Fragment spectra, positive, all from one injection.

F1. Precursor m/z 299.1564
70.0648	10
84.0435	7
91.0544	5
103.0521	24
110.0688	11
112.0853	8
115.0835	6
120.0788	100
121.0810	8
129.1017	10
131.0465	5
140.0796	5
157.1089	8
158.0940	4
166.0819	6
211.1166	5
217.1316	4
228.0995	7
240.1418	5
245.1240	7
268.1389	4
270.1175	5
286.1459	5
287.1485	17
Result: Small ions: 91.0544 C7H7+, 84.0435 C4H6NO+, 70.0648 C4H8N+. No formula scored well. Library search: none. Eluted at 2.7 min.

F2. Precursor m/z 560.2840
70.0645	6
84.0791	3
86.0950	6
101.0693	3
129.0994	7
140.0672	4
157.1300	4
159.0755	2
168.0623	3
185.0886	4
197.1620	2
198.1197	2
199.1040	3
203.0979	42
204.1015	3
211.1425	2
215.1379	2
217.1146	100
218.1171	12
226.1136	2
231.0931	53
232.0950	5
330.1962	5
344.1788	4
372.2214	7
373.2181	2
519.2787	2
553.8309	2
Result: Small ions: 86.0950 C5H12N+, 70.0645 C4H8N+. No formula scored well. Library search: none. Eluted at 2.7 min.

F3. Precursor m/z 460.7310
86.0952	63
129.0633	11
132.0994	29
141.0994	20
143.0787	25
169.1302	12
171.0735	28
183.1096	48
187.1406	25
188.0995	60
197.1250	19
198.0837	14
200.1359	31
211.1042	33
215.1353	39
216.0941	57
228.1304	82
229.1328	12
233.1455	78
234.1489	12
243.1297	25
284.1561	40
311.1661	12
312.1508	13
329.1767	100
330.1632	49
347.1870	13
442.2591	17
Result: Small ions: 86.0952 C5H12N+. No formula scored well. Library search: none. Eluted at 2.7 min.

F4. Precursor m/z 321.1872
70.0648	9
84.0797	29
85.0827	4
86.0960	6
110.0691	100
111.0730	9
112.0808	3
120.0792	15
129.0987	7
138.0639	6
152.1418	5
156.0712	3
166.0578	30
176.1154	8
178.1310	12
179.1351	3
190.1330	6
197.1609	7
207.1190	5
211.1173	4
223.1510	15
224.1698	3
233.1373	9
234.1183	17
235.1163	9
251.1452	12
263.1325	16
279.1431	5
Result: Small ions: 152.1418 C10H18N+, 86.0960 C5H12N+, 84.0797 C5H10N+, 70.0648 C4H8N+. No formula scored well. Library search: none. Eluted at 2.6 min.

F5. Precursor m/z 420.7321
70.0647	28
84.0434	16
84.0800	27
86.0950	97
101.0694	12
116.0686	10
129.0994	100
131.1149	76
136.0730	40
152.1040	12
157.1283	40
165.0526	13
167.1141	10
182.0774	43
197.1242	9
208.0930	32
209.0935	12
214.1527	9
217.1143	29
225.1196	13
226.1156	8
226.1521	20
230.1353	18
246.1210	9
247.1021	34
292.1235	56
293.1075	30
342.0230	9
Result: Small ions: 101.0694 C4H9N2O+, 86.0950 C5H12N+, 84.0800 C5H10N+, 84.0434 C4H6NO+, 70.0647 C4H8N+. No formula scored well. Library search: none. Eluted at 2.6 min.

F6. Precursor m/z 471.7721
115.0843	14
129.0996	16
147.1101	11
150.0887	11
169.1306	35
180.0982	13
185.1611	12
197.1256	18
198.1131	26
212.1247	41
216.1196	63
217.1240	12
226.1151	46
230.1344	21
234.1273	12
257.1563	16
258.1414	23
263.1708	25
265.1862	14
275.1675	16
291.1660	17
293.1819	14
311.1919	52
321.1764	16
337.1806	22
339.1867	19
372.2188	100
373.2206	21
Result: No formula scored well. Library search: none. Eluted at 2.7 min.

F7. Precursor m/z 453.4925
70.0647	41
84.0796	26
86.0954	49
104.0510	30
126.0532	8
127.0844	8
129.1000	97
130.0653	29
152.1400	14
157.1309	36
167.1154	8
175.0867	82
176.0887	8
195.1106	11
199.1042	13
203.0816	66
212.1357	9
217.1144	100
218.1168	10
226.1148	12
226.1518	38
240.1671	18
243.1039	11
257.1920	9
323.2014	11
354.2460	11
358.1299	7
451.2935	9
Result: Small ions: 130.0653 C9H8N+, 86.0954 C5H12N+, 84.0796 C5H10N+, 70.0647 C4H8N+. No formula scored well. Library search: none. Eluted at 2.7 min.

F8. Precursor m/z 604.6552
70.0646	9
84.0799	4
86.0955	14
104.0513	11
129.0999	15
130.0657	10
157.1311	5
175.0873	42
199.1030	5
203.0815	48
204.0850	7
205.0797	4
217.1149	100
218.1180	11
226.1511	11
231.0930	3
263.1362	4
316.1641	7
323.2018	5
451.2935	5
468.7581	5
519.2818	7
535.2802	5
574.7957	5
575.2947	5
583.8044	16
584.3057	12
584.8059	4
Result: Small ions: 86.0955 C5H12N+, 70.0646 C4H8N+. No formula scored well. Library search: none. Eluted at 2.7 min.

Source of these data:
Sample origin: Mus musculus
MS platform: impact
Run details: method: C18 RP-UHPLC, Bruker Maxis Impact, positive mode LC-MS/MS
Keywords: GNPS, Metabolomics, mus musculus
